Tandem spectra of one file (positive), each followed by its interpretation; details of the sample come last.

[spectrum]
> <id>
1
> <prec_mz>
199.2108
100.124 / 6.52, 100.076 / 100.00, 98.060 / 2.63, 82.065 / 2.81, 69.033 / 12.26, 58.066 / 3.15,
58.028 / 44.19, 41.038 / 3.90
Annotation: No formula scored well. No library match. Eluted at 39 s.

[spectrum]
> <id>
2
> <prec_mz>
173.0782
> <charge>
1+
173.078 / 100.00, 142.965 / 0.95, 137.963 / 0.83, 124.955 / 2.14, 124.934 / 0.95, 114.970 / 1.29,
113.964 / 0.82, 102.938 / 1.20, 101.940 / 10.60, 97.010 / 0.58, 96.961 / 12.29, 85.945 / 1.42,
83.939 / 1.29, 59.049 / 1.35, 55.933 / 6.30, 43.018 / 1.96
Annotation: Likely inorganic or metal-containing ion. Confidence 0.80. Eluted at 46 s.

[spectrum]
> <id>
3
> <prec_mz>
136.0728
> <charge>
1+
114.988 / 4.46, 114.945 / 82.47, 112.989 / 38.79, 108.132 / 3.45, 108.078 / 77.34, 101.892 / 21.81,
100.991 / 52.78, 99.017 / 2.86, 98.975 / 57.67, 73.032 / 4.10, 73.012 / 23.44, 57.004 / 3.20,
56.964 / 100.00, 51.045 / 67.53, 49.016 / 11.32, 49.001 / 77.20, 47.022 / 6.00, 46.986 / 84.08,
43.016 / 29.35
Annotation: Ion formula C6H11NNaO+; adduct and structure open. This ion alone may not settle the call. Some main peaks are unassigned, so the spectrum may be mixed. Eluted at 52 s.

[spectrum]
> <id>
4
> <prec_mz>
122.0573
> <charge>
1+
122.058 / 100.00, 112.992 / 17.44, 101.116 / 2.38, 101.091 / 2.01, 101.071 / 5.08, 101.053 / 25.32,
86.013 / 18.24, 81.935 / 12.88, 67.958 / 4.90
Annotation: Best ion formula, uncertain: C5H9NNaO+. This ion alone may not settle the call. Eluted at 54 s.

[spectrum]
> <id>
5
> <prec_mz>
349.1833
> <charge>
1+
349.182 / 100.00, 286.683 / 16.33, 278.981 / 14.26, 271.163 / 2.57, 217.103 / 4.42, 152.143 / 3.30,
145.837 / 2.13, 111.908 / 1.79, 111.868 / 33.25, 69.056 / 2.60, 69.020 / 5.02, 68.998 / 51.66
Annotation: Ion formula C14H30NaO8+; adduct and structure open. This ion alone may not settle the call. Eluted at 66 s.

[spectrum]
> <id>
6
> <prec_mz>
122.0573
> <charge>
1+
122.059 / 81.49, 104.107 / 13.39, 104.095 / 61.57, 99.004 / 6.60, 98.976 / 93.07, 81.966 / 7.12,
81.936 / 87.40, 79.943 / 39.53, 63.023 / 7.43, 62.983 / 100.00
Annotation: Best ion formula, uncertain: C5H9NNaO+. A better scan would help confirm this. Some main peaks are unassigned, so the spectrum may be mixed. Eluted at 77 s.

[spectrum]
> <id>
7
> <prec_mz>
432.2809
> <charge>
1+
432.281 / 36.21 precursor, 416.259 / 4.36, 415.254 / 100.00 C18H39O10+, 327.201 / 3.97, 221.139 / 3.03, 177.112 / 12.32 C8H17O4+,
133.086 / 22.27 C6H13O3+, 89.060 / 20.45 C4H9O2+, 45.033 / 9.04 C2H5O+
Annotation: [M+NH4]+ of C18H38O10; probably Nonaethylene glycol, OCCOCCOCCOCCOCCOCCOCCOCCOCCO or a near isomer. Likely class: Organooxygen compounds. Confidence 0.84. Eluted at 81 s.
Possible structures for C18H38O10 [M+NH4]+ (probability): Nonaethylene glycol, OCCOCCOCCOCCOCCOCCOCCOCCOCCO, p=50% | something else, p=50%

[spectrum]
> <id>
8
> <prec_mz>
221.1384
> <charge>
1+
115.114 / 4.18, 115.075 / 100.00 C6H11O2+, 71.049 / 22.96 C4H7O+, 45.033 / 4.89 C2H5O+, 43.054 / 29.79 C3H7+
Annotation: Ion C10H21O5+, likely [M+H]+ of C10H20O5; structure open. Confidence 0.74. Eluted at 89 s.
Possible structures for C10H20O5 [M+H]+ (probability): 2-[2-(2-hydroxyethoxy)ethoxy]ethyl 2-methylpropanoate, CC(C)C(=O)OCCOCCOCCO (in silico), p=12% | 2-[2-(2-hydroxyethoxy)ethoxy]ethyl butanoate, CCCC(=O)OCCOCCOCCO, p=11% | something else, p=77%

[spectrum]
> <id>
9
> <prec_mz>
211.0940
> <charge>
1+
91.101 / 2.30, 91.082 / 8.34, 91.054 / 88.48 C7H7+, 87.958 / 4.91, 67.018 / 5.66 C4H3O+, 67.002 / 44.92 H3O4+,
62.965 / 8.65, 51.074 / 4.53, 51.056 / 14.86, 51.024 / 100.00 C4H3+, 45.067 / 5.65, 45.032 / 72.56,
43.053 / 36.08
Annotation: Best ion formula, uncertain: C9H16NaO4+. A better scan would help confirm this. Confidence 0.72. Eluted at 91 s.

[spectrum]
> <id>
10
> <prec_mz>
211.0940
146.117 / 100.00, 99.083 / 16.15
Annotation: Best ion formula, uncertain: C9H16NaO4+. A better scan would help confirm this. Some main peaks are unassigned, so the spectrum may be mixed. Eluted at 93 s.

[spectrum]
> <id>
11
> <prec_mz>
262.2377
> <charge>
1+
262.237 / 55.32 precursor, 244.226 / 8.36 C14H30NO2+, 214.216 / 100.00 C13H28NO+, 213.063 / 2.21, 200.200 / 3.71, 118.087 / 16.28 C5H12NO2+,
105.035 / 3.57, 95.049 / 11.06 C6H7O+, 88.075 / 15.98 C4H10NO+, 86.059 / 2.42, 83.084 / 4.93, 74.059 / 15.75 C3H8NO+,
71.085 / 10.40 C5H11+, 69.032 / 4.26, 59.050 / 5.57 C3H7O+, 58.064 / 10.36 C3H8N+, 57.069 / 11.87 C4H9+, 56.049 / 11.03 C3H6N+,
43.053 / 10.58 C3H7+, 41.039 / 3.75
Annotation: [M+H]+ of C14H31NO3; a weak lead is N,N-bis(2-hydroxyethyl)decan-1-amine oxide, CCCCCCCCCC[N+]([O-])(CCO)CCO or something close to it. Confidence 0.61. Eluted at 93 s.
Possible structures for C14H31NO3 [M+H]+ (probability): N,N-bis(2-hydroxyethyl)decan-1-amine oxide, CCCCCCCCCC[N+]([O-])(CCO)CCO, p=61% | something else, p=39%

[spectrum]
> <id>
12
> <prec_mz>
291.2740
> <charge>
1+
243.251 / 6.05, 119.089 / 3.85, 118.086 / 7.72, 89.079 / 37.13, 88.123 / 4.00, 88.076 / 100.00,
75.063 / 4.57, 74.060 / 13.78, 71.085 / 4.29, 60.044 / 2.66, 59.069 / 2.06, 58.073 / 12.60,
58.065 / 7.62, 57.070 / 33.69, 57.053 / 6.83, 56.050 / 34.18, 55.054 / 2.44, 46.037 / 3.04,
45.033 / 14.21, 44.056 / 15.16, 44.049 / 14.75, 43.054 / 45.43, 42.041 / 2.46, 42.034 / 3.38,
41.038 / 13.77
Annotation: Best ion formula, uncertain: C16H36NO3+. What was isolated is the M+1 isotope of that ion. Confidence 0.57. Eluted at 98 s.

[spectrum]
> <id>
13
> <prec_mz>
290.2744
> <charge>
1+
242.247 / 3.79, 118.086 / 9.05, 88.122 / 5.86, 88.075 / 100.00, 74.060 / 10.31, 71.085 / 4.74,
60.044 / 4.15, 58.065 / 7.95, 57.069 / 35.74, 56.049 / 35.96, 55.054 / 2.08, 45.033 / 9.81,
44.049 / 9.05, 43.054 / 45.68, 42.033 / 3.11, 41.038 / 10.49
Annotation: Low-mass fragments fit 88.075 C4H10NO+, 74.060 C3H8NO+, 58.065 C3H8N+, 57.069 C4H9+, 56.049 C3H6N+, 45.033 C2H5O+, 44.049 C2H6N+, 43.054 C3H7+, 41.038 C3H5+. No formula scored well. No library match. Eluted at 98 s.

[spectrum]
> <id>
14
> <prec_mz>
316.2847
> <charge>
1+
106.087 / 11.34 C4H12NO2+, 88.123 / 3.63, 88.075 / 83.98 C4H10NO+, 85.101 / 4.93 C6H13+, 74.060 / 22.35 C3H8NO+, 71.085 / 16.04 C5H11+,
70.065 / 28.64 C4H8N+, 57.070 / 90.77 C4H9+, 56.049 / 9.59 C3H6N+, 45.033 / 7.96 C2H5O+, 44.049 / 14.71 C2H6N+, 43.054 / 100.00 C3H7+,
42.033 / 5.59 C2H4N+, 41.038 / 13.78 C3H5+
Annotation: Ion C18H38NO3+, likely [M+H]+ of C18H37NO3; structure open. Confidence 0.77. Eluted at 101 s.

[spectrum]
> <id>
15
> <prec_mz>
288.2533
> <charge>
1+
288.253 / 64.19 precursor, 270.278 / 9.81, 270.242 / 8.74 C16H32NO2+, 244.262 / 2.12, 242.247 / 70.17 C15H32NO+, 120.065 / 20.58 C4H10NO3+,
116.070 / 8.66 C5H10NO2+, 106.086 / 34.22 C4H12NO2+, 102.091 / 3.70, 102.055 / 8.23 C4H8NO2+, 88.122 / 3.35, 88.075 / 100.00 C4H10NO+,
85.101 / 8.55 C6H13+, 74.060 / 35.87 C3H8NO+, 71.085 / 16.93 C5H11+, 70.064 / 8.85 C4H8N+, 57.069 / 33.99 C4H9+, 56.049 / 11.97 C3H6N+,
44.049 / 3.75, 43.054 / 13.82 C3H7+
Annotation: Ion C16H34NO3+, likely [M+H]+ of C16H33NO3; structure open. Likely class: Carboxylic acids and derivatives. Confidence 0.93. Eluted at 105 s.
Possible structures for C16H33NO3 [M+H]+ (probability): 2-[dodecyl(2-hydroxyethyl)amino]acetic acid, CCCCCCCCCCCCN(CCO)CC(=O)O, p=25% | something else, p=75%

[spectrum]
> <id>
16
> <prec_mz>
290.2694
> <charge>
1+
290.270 / 100.00 precursor, 272.258 / 4.84 C16H34NO2+, 242.247 / 88.43 C15H32NO+, 212.166 / 2.99, 146.070 / 2.06, 122.082 / 14.69,
118.087 / 8.90 C5H12NO2+, 106.085 / 2.89, 104.070 / 3.52, 97.100 / 2.06, 88.075 / 18.14 C4H10NO+, 86.059 / 2.09,
74.060 / 15.15 C3H8NO+, 72.044 / 4.27 C3H6NO+, 71.085 / 5.21 C5H11+, 70.064 / 2.95, 60.044 / 6.88 C2H6NO+, 58.065 / 13.82 C3H8N+,
57.070 / 9.43 C4H9+, 56.049 / 21.85 C3H6N+, 43.054 / 7.59 C3H7+
Annotation: Ion C16H36NO3+, likely [M+H]+ of C16H35NO3; structure open. Likely class: Organonitrogen compounds. Confidence 0.88. Eluted at 108 s.
Possible structures for C16H35NO3 [M+H]+ (probability): N,N-bis(2-hydroxyethyl)dodecan-1-amine oxide, CCCCCCCCCCCC[N+]([O-])(CCO)CCO, p=49% | something else, p=51%

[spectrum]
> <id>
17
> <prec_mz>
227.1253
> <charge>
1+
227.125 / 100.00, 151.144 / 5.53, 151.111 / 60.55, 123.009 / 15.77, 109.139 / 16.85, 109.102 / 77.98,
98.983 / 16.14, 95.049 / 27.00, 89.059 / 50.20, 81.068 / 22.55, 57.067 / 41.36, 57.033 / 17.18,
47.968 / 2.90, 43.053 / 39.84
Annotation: Precursor loses C6H10O4 to 81.068. Low-mass fragments fit 89.059 C4H9O2+, 57.033 C3H5O+, 43.053 C3H7+. Often a marker: 89.059 (polyethylene glycol unit); isomers are possible. Tentative formulas, best first: C10H20NaO4+, score 0.09. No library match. Eluted at 112 s.

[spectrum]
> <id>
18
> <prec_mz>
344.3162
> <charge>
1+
285.299 / 2.61, 173.136 / 2.08, 134.079 / 2.32, 106.087 / 3.96, 103.054 / 2.67, 98.058 / 2.67,
93.069 / 2.20, 88.075 / 100.00 C4H10NO+, 74.059 / 32.13 C3H8NO+, 71.085 / 4.13 C5H11+, 70.064 / 10.39, 61.029 / 3.02,
57.069 / 36.43 C4H9+, 56.049 / 34.81 C3H6N+, 45.033 / 13.81 C2H5O+, 44.050 / 6.46 C2H6N+, 43.053 / 12.85 C3H7+, 41.038 / 6.08 C3H5+
Annotation: Ion C20H42NO3+, likely [M+H]+ of C20H41NO3; structure open. Confidence 0.82. Eluted at 112 s.

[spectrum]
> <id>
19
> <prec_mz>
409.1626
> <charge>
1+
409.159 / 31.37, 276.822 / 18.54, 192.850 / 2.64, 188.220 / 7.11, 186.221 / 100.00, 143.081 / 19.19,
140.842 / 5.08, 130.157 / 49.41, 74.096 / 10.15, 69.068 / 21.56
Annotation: Low-mass fragments fit 143.081 C6H11N2O2+, 74.096 C4H12N+. No formula scored well. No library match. Eluted at 120 s.

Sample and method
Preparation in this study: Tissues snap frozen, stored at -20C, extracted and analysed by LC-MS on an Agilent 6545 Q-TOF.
Sample: run type: standard
Title: Thapsia Chemical Defense
Accession: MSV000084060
